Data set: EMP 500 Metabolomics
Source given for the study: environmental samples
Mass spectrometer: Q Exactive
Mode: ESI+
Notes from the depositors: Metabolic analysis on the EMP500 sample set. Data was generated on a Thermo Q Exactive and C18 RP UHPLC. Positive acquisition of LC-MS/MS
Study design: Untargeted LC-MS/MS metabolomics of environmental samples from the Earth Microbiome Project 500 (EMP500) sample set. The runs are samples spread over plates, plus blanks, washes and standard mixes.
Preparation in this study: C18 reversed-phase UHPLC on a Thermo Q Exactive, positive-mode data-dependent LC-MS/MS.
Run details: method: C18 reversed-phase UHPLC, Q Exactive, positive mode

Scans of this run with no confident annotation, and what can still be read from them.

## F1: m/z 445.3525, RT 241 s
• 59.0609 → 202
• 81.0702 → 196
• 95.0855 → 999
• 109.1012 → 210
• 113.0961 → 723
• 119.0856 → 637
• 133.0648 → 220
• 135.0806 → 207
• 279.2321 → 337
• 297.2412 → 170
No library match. Ranked ion formulas (unconfirmed): C25H49O6+ 0.49; C26H45N4O2+ 0.09. Small ions: 119.0856 C9H11+, 109.1012 C8H13+, 95.0855 C7H11+, 81.0702 C6H9+, 59.0609 C2H7N2+.

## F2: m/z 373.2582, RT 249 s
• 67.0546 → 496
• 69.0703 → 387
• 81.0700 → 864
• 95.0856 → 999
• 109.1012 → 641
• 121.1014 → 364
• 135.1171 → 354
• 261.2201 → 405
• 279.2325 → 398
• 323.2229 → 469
Ion C20H37O6+, likely [M+H]+ of C20H36O6; structure open. (p = 0.85)

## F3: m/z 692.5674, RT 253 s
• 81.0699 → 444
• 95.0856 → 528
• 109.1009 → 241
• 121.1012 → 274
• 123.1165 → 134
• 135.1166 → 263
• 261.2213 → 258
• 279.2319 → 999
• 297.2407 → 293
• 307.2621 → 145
Ion formula probably C38H78NO9+. (p = 0.50)

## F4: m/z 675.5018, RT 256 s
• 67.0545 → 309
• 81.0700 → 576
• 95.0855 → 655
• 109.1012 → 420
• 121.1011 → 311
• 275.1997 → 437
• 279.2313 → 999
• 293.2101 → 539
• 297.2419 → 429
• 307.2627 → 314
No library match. Ranked ion formulas (unconfirmed): C37H71O10+ 0.12. Small ions: 121.1011 C9H13+, 109.1012 C8H13+, 95.0855 C7H11+, 81.0700 C6H9+, 67.0545 C5H7+.

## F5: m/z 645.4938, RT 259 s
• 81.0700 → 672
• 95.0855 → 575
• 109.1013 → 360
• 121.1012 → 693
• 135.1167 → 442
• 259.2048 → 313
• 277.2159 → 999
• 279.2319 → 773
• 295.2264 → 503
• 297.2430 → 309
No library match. Ranked ion formulas (unconfirmed): C36H69O9+ 0.51. If right, neutral C36H68O9, [M+H]+. Small ions: 135.1167 C10H15+, 121.1012 C9H13+, 109.1013 C8H13+, 95.0855 C7H11+, 81.0700 C6H9+.

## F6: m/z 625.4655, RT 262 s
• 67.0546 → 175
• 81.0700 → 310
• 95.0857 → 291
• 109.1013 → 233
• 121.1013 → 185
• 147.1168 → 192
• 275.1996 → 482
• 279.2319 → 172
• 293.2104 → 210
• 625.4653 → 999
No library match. Ranked ion formulas (unconfirmed): C36H65O8+ 0.47. Small ions: 147.1168 C11H15+, 121.1013 C9H13+, 109.1013 C8H13+, 95.0857 C7H11+, 81.0700 C6H9+.

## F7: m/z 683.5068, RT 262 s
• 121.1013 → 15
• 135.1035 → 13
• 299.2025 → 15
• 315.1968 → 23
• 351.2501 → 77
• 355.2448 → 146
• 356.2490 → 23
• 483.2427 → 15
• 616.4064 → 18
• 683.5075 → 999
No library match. Ranked ion formulas (unconfirmed): C37H72NaO9+ 0.22. Small ions: 121.1013 C9H13+.

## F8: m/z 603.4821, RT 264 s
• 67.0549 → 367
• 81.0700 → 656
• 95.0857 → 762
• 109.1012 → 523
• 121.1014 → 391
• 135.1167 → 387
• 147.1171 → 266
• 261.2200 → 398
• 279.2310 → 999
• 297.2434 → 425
Ion C34H67O8+, likely [M+H]+ of C34H66O8; structure open. (p = 0.89)

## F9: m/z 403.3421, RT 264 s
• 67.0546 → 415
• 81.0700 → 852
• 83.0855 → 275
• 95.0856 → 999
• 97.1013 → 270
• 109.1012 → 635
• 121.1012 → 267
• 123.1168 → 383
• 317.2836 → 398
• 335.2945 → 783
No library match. Ranked ion formulas (unconfirmed): C23H47O5+ 0.60. If right, neutral C23H46O5, [M+H]+. Small ions: 123.1168 C9H15+, 109.1012 C8H13+, 95.0856 C7H11+, 81.0700 C6H9+, 67.0546 C5H7+.

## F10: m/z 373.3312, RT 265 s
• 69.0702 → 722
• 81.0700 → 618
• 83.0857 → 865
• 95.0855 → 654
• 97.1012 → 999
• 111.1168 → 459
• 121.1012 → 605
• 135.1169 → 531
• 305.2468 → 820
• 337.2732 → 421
Tentatively 11,14-dihydroxydocosanoic acid, CCCCCCCCC(O)CCC(O)CCCCCCCCCC(=O)O or a related isomer (C22H44O4, [M+H]+). Class: Fatty Acyls. (p = 0.51)

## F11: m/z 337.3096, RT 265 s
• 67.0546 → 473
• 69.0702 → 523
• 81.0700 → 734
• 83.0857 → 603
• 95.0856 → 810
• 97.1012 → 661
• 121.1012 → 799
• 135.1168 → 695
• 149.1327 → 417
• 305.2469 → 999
Ion formula C22H41O2+; adduct and structure open. (p = 1.00)

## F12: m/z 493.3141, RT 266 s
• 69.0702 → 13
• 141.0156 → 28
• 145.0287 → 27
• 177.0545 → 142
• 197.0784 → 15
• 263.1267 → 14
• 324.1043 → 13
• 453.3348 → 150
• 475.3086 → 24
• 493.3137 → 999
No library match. Formula: undetermined. Small ions: 69.0702 C5H9+.

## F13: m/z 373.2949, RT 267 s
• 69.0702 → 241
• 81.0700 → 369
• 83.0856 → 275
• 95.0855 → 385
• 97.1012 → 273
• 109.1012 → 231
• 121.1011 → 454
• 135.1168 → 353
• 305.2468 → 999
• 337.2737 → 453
A weak lead: MG 18:1;O, C21H40O5, [M+H]+. (p = 0.52)

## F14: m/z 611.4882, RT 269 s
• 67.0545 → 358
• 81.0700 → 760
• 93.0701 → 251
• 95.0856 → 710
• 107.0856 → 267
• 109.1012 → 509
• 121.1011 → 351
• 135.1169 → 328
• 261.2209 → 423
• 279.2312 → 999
Ion formula probably C36H67O7+. (p = 0.77).
Chance of each structure for C36H68O8 [M+H-H2O]+: CCCCCC=CCC(O)C(O)CCCCCCCC(=O)OC(CCCCCCCC(=O)O)C(O)CCCCCCCCO (in silico) 0.07 | CCCCCC=CCC(O)C(O)CCCCCCCC(=O)OC(CCCCCCCC(=O)O)C(O)CC(O)CCCCCC (in silico) 0.06 | not listed 0.87

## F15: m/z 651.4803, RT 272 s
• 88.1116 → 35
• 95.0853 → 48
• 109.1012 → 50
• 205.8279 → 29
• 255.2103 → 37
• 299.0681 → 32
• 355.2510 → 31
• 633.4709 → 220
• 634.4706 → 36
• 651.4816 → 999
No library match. Ranked ion formulas (unconfirmed): C33H67N2O10+ 0.21. Precursor loses H2O to 633.4709. Small ions: 109.1012 C8H13+, 95.0853 C7H11+, 88.1116 C5H14N+.

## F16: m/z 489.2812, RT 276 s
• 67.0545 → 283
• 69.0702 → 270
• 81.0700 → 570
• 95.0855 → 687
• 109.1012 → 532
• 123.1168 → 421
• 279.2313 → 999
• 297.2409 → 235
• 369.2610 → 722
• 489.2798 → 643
Ion formula probably C26H42NaO7+. This ion alone may not settle the call. (p = 0.57)

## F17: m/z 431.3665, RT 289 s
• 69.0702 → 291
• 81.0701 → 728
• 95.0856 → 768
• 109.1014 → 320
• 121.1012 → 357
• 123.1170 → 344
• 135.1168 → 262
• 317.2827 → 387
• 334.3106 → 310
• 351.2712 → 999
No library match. Ranked ion formulas (unconfirmed): C24H51N2O2S+ 0.08. Small ions: 123.1170 C9H15+, 121.1012 C9H13+, 109.1014 C8H13+, 95.0856 C7H11+, 81.0701 C6H9+.

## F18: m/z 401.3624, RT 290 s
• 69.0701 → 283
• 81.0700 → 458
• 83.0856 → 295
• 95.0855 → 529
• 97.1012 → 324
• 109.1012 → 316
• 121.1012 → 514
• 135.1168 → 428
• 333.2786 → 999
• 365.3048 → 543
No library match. Formula: undetermined. Small ions: 135.1168 C10H15+, 121.1012 C9H13+, 97.1012 C7H13+, 95.0855 C7H11+, 81.0700 C6H9+.

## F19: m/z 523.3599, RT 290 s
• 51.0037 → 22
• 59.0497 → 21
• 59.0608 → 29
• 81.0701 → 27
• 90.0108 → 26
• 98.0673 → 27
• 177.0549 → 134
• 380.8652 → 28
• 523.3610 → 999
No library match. Formula: undetermined. Small ions: 81.0701 C6H9+, 59.0608 C2H7N2+, 59.0497 C3H7O+.

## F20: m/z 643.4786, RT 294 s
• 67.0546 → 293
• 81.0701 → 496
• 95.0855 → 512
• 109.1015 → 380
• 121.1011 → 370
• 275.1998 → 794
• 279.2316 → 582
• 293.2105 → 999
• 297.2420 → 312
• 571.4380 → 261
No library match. Ranked ion formulas (unconfirmed): C36H67O9+ 0.48. Small ions: 121.1011 C9H13+, 109.1015 C8H13+, 95.0855 C7H11+, 81.0701 C6H9+, 67.0546 C5H7+.

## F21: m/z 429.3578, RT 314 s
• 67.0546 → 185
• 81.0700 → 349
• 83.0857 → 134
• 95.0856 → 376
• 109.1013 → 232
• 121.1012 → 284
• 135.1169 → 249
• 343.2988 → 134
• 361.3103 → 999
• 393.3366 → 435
A weak lead: MG 22:1;O, C25H48O5, [M+H]+. (p = 0.57)

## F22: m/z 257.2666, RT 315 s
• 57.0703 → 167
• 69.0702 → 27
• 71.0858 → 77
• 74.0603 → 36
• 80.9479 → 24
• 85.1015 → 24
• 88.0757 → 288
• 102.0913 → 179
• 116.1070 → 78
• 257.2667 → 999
Ion formula C16H34NO+; adduct and structure open. What was isolated is the M+1 isotope of that ion. (p = 0.93)

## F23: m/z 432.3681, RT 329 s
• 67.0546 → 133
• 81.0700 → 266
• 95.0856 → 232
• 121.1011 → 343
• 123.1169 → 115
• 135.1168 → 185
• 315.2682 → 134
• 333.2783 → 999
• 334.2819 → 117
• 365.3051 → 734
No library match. Ranked ion formulas (unconfirmed): C24H50NO5+ 0.59. If right, neutral C24H46O5, [M+NH4]+. Small ions: 135.1168 C10H15+, 121.1011 C9H13+, 95.0856 C7H11+, 81.0700 C6H9+, 67.0546 C5H7+.

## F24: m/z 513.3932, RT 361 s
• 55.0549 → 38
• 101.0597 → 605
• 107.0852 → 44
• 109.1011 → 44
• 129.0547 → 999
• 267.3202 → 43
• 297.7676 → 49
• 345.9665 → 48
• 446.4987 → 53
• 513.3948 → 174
Ion formula probably C33H53O4+. (p = 0.84)

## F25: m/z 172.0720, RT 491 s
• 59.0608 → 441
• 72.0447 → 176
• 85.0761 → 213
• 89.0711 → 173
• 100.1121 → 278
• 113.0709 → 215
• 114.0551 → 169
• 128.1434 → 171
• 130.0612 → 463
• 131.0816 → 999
Ion C6H10N3O3+, likely [M+H]+ of C6H9N3O3; structure open. (p = 0.89).
Chance of each structure for C6H9N3O3 [M+H]+: CC(=O)NC1CNC(=O)NC1=O (in silico) 0.07 | N-[(2,5-dioxoimidazolidin-4-yl)methyl]acetamide, CC(=O)NCC1NC(=O)NC1=O 0.06 | N-(3-methyl-2,5-dioxoimidazolidin-4-yl)acetamide, CC(=O)NC1C(=O)NC(=O)N1C 0.04 | not listed 0.83
